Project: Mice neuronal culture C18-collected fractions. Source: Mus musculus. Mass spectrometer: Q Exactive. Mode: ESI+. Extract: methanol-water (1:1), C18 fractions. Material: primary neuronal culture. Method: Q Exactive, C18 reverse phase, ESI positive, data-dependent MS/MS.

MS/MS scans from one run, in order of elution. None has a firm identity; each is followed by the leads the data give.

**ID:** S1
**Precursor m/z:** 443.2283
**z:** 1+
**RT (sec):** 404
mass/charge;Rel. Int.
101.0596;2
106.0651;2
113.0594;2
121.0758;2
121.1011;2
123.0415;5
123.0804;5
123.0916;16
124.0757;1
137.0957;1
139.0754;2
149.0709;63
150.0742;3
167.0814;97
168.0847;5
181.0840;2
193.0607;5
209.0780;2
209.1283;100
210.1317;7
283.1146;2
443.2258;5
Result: C23H31N4O5+; most likely C23H30N4O5 as [M+H]+. No structure assigned. Estimated probability 0.77.
Possible structures for C23H30N4O5 [M+H]+ (probability): COc1cc(C=NNC(=O)NN=Cc2ccc(OC(C)C)c(OC)c2)ccc1OC(C)C 39% | none of these 61%
Fragment ions: 123.0804 C8H11O+ | 123.0916 C7H11N2+ | 149.0709 C8H9N2O+ | 167.0814 C8H11N2O2+ | 193.0607 C9H9N2O3+ | 209.1283 C11H17N2O2+ | 443.2258 C23H31N4O5+ (precursor)

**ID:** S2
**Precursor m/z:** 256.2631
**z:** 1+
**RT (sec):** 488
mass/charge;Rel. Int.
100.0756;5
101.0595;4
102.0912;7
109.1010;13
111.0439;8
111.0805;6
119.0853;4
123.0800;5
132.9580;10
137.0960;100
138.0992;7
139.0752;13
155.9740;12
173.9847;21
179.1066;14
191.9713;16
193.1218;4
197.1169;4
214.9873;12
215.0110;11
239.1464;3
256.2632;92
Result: Best ion formula, uncertain: C16H34NO+. This spectrum alone may not be enough to confirm it.

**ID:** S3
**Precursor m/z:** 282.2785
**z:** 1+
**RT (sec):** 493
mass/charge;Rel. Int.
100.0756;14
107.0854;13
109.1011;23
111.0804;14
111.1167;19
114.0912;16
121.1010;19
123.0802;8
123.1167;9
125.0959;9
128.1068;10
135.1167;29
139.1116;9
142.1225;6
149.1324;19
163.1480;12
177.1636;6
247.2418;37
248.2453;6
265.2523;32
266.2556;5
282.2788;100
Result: Tentatively the lipid FA 18:1 amide (C18H35NO, [M+H]+). Estimated probability 0.52.
Fragment ions: 100.0756 C5H10NO+ | 107.0854 C8H11+ | 109.1011 C8H13+ | 111.0804 C7H11O+ | 111.1167 C8H15+ | 114.0912 C6H12NO+ | 121.1010 C9H13+ | 123.0802 C8H11O+ | 123.1167 C9H15+ | 125.0959 C8H13O+ | 128.1068 C7H14NO+ | 135.1167 C10H15+ | 139.1116 C9H15O+ | 142.1225 C8H16NO+ | 149.1324 C11H17+ | 247.2418 C18H31+ (H2O + NH3 lost) | 265.2523 C18H33O+ (NH3 lost) | 282.2788 C18H36NO+ (precursor)

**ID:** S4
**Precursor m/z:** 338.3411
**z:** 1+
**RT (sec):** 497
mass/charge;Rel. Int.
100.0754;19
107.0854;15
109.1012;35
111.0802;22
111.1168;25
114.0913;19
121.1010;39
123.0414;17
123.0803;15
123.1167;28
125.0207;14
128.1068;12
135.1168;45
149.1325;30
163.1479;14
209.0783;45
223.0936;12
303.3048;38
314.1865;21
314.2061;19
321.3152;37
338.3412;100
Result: Tentatively the lipid FA 22:1 amide (C22H43NO, [M+H]+). Estimated probability 0.56.
Fragment ions: 100.0754 C5H10NO+ | 107.0854 C8H11+ | 109.1012 C8H13+ | 111.0802 C7H11O+ | 111.1168 C8H15+ | 114.0913 C6H12NO+ | 121.1010 C9H13+ | 123.0803 C8H11O+ | 123.1167 C9H15+ | 128.1068 C7H14NO+ | 135.1168 C10H15+ | 149.1325 C11H17+ | 163.1479 C12H19+ | 303.3048 C22H39+ (H2O + NH3 lost) | 321.3152 C22H41O+ (NH3 lost) | 338.3412 C22H44NO+ (precursor)

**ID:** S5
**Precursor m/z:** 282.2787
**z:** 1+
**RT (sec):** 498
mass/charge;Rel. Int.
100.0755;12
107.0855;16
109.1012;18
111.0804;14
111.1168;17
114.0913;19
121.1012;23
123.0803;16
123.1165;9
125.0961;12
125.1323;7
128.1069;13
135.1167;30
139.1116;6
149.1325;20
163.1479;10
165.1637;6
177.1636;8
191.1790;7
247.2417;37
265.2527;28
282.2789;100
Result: Tentatively the lipid FA 18:1 amide (C18H35NO, [M+H]+). Estimated probability 0.51.
Fragment ions: 100.0755 C5H10NO+ | 107.0855 C8H11+ | 109.1012 C8H13+ | 111.0804 C7H11O+ | 111.1168 C8H15+ | 114.0913 C6H12NO+ | 121.1012 C9H13+ | 123.0803 C8H11O+ | 123.1165 C9H15+ | 125.0961 C8H13O+ | 125.1323 C9H17+ | 128.1069 C7H14NO+ | 135.1167 C10H15+ | 139.1116 C9H15O+ | 149.1325 C11H17+ | 165.1637 C12H21+ | 247.2417 C18H31+ (H2O + NH3 lost) | 265.2527 C18H33O+ (NH3 lost) | 282.2789 C18H36NO+ (precursor)

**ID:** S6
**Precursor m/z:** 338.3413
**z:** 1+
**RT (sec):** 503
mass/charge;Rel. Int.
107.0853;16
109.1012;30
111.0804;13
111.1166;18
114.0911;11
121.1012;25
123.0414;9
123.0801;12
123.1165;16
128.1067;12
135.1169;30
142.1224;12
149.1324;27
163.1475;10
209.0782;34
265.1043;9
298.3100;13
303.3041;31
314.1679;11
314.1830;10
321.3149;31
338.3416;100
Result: Tentatively the lipid FA 22:1 amide (C22H43NO, [M+H]+). Estimated probability 0.57.
Fragment ions: 107.0853 C8H11+ | 109.1012 C8H13+ | 111.0804 C7H11O+ | 111.1166 C8H15+ | 114.0911 C6H12NO+ | 121.1012 C9H13+ | 123.0801 C8H11O+ | 123.1165 C9H15+ | 128.1067 C7H14NO+ | 135.1169 C10H15+ | 142.1224 C8H16NO+ | 149.1324 C11H17+ | 163.1475 C12H19+ | 298.3100 C19H40NO+ (C3H4 lost) | 303.3041 C22H39+ (H2O + NH3 lost) | 321.3149 C22H41O+ (NH3 lost) | 338.3416 C22H44NO+ (precursor)

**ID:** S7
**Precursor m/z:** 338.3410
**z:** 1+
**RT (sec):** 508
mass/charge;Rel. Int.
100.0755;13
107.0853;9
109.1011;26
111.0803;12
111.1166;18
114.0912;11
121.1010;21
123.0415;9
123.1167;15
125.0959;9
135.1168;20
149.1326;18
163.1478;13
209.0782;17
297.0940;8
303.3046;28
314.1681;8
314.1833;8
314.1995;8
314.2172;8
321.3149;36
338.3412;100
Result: Tentatively the lipid FA 22:1 amide (C22H43NO, [M+H]+). Estimated probability 0.51.
Fragment ions: 100.0755 C5H10NO+ | 107.0853 C8H11+ | 109.1011 C8H13+ | 111.0803 C7H11O+ | 111.1166 C8H15+ | 114.0912 C6H12NO+ | 121.1010 C9H13+ | 123.1167 C9H15+ | 125.0959 C8H13O+ | 135.1168 C10H15+ | 149.1326 C11H17+ | 163.1478 C12H19+ | 303.3046 C22H39+ (H2O + NH3 lost) | 321.3149 C22H41O+ (NH3 lost) | 338.3412 C22H44NO+ (precursor)

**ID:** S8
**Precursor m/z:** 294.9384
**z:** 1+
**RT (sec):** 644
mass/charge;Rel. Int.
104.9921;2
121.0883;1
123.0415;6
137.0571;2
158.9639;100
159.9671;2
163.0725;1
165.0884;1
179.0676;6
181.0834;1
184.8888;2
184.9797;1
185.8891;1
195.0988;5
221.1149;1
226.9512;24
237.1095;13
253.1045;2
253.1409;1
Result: Reads as salt cluster ion (C4H4O8Na5+). Estimated probability 0.94.
